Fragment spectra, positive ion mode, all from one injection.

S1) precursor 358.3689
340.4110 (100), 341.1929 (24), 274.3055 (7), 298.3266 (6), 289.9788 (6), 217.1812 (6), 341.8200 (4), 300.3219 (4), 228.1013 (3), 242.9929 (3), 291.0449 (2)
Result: Ion formula probably C22H48NO2+. Some main peaks are unassigned, so the spectrum may be mixed. Observed at 32.0 min.

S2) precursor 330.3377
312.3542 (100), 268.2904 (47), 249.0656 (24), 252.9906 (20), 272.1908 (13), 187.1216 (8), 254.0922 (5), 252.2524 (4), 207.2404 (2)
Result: Ion formula probably C20H44NO2+. Some main peaks are unassigned, so the spectrum may be mixed. Observed at 32.0 min.

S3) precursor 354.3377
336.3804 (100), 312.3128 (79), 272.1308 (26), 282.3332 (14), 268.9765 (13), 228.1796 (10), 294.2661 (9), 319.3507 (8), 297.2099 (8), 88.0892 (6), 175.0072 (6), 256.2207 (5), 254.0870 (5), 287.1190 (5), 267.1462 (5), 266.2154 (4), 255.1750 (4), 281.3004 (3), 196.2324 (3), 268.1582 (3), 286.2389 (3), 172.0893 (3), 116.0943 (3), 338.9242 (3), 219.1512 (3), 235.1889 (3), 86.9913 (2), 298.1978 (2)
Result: Ion formula probably C22H44NO2+. This scan alone may not settle the call. Some main peaks are unassigned, so the spectrum may be mixed. Observed at 32.0 min.

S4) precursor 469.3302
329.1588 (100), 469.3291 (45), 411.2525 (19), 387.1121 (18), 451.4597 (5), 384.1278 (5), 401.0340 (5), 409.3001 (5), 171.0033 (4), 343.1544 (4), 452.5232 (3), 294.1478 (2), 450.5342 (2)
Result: Ion formula probably C28H46NaO4+. This scan alone may not settle the call. Some main peaks are unassigned, so the spectrum may be mixed. Observed at 32.1 min.

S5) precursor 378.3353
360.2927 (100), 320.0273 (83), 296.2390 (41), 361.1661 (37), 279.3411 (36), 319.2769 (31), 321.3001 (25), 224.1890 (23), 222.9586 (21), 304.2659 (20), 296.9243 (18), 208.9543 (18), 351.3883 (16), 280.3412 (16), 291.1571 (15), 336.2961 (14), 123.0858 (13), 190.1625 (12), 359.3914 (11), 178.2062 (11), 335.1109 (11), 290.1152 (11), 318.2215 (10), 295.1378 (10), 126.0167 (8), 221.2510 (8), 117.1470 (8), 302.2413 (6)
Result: Ion formula probably C22H45NNaO2+. This ion alone may not settle the call. Some main peaks are unassigned, so the spectrum may be mixed. Observed at 32.1 min.

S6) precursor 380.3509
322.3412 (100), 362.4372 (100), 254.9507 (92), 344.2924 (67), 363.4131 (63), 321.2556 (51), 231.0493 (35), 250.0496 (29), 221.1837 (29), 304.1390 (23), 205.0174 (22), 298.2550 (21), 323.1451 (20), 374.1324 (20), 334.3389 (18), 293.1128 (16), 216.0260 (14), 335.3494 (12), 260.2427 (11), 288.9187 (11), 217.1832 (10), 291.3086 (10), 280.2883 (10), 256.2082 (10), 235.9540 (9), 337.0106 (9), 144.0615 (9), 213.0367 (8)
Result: Ion formula probably C22H47NNaO2+. This ion alone may not settle the call. Some main peaks are unassigned, so the spectrum may be mixed. Observed at 32.1 min.

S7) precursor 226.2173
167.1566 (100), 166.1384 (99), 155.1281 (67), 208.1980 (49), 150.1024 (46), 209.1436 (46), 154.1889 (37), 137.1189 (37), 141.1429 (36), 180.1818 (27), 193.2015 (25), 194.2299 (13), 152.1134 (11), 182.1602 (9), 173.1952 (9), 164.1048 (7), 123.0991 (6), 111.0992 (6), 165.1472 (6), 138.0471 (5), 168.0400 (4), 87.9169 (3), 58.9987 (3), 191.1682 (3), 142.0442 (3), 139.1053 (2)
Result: Ion formula probably C14H28NO+. This scan alone may not settle the call. Some main peaks are unassigned, so the spectrum may be mixed. Observed at 32.1 min.

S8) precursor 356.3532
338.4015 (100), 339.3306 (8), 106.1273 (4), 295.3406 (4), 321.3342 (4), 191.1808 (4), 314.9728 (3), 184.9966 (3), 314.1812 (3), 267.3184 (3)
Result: Ion formula C22H46NO2+; adduct and structure open. This scan alone may not settle the call. Some main peaks are unassigned, so the spectrum may be mixed. Observed at 32.1 min.

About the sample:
Organism or sample type: Homo sapiens
Acquired on: LTQ Orbitrap Velos
Preparation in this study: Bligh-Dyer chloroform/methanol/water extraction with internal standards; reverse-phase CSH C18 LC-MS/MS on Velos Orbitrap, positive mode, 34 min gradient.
Material: cells
Time: 48 h
Treatment: viral protein NSP5 C145A mutant plasmid
Strain: HEK293T
Data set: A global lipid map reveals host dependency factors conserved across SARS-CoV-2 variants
